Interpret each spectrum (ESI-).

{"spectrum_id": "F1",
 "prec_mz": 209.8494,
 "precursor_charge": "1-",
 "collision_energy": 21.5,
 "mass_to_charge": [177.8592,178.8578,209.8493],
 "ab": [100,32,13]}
Reads as inorganic or metal-containing ion. Confidence 0.80. Observed at 1765 s.

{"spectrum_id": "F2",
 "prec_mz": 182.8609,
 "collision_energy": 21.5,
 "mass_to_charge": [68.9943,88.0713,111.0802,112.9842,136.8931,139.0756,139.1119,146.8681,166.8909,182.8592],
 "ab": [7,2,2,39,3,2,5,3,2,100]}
Reads as inorganic or metal-containing ion. Confidence 0.80. The spectrum may be mixed. Observed at 1767 s.

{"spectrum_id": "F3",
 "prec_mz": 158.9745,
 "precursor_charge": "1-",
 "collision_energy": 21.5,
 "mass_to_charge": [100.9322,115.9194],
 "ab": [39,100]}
Reads as inorganic or metal-containing ion. Confidence 0.80. Observed at 1760 s.

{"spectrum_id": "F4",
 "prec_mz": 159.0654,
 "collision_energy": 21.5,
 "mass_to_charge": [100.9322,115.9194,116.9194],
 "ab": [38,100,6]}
Reads as inorganic or metal-containing ion. Confidence 0.80. The spectrum may be mixed. Observed at 1763 s.

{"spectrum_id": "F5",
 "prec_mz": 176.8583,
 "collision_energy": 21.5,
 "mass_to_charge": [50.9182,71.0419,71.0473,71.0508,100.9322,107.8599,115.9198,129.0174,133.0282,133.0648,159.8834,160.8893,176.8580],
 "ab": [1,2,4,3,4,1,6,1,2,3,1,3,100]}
Reads as inorganic or metal-containing ion. A better scan would help confirm this. Confidence 0.78. Observed at 1764 s.

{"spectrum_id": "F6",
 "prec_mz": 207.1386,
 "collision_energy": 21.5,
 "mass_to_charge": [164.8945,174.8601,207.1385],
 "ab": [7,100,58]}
Ion formula C13H19O2-; adduct and structure open. May be an in-source fragment. Much of the strong signal is not assigned to this ion. The spectrum may be mixed. Observed at 1765 s.

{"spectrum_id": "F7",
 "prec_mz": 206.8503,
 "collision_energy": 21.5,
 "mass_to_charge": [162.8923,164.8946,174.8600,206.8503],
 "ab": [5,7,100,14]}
Reads as inorganic or metal-containing ion. Confidence 0.80. Observed at 1767 s.

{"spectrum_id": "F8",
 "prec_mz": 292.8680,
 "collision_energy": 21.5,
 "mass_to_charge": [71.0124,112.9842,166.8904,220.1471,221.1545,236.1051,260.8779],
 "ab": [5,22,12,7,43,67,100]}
Reads as inorganic or metal-containing ion. Confidence 0.80. The spectrum may be mixed. Observed at 1762 s.

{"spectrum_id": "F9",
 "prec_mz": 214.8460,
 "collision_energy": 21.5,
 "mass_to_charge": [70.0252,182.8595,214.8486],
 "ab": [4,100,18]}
Reads as inorganic or metal-containing ion. A better scan would help confirm this. Confidence 0.78. The spectrum may be mixed. Observed at 1767 s.

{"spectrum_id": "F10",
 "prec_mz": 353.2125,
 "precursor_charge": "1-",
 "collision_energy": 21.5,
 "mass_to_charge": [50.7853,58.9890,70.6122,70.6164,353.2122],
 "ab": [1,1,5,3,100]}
Ion formula probably C23H29O3-. A better scan would help confirm this. Observed at 1767 s.

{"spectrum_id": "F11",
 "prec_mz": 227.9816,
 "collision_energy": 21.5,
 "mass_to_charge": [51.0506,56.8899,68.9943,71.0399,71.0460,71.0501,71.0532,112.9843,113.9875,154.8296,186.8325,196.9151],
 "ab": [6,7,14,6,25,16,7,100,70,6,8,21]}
Reads as inorganic or metal-containing ion. Confidence 0.80. Observed at 1763 s.

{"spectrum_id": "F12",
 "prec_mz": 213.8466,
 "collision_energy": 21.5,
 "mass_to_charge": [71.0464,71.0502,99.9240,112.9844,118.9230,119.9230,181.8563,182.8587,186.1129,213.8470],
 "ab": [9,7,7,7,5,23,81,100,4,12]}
Reads as inorganic or metal-containing ion. Confidence 0.80. The spectrum may be mixed. Observed at 1766 s.

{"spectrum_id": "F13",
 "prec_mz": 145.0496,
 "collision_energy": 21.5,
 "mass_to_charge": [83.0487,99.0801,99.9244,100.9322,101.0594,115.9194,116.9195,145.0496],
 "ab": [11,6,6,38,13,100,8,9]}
Reads as inorganic or metal-containing ion. Confidence 0.80. The spectrum may be mixed. Observed at 1762 s.

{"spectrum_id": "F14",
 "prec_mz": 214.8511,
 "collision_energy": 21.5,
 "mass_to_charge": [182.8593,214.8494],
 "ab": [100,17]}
Reads as inorganic or metal-containing ion. A better scan would help confirm this. Confidence 0.78. The spectrum may be mixed. Observed at 1760 s.

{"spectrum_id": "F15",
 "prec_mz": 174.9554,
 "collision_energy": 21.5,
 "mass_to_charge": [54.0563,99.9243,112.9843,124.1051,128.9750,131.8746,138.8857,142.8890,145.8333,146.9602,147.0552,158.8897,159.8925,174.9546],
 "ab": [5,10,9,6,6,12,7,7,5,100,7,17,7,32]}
Reads as inorganic or metal-containing ion. Confidence 0.80. The spectrum may be mixed. Observed at 1766 s.

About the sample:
Sample origin: Solanum lycopersicum
MS platform: Thermo Q Exactive Plus Orbitrap
Preparation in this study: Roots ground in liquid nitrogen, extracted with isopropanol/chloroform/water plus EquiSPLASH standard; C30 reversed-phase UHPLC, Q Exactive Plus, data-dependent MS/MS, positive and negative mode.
Treatment: control (no waterlogging)
Material: roots
Extract: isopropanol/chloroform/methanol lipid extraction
Strain: Moneymaker
Method: C30 reversed phase, negative mode
Title: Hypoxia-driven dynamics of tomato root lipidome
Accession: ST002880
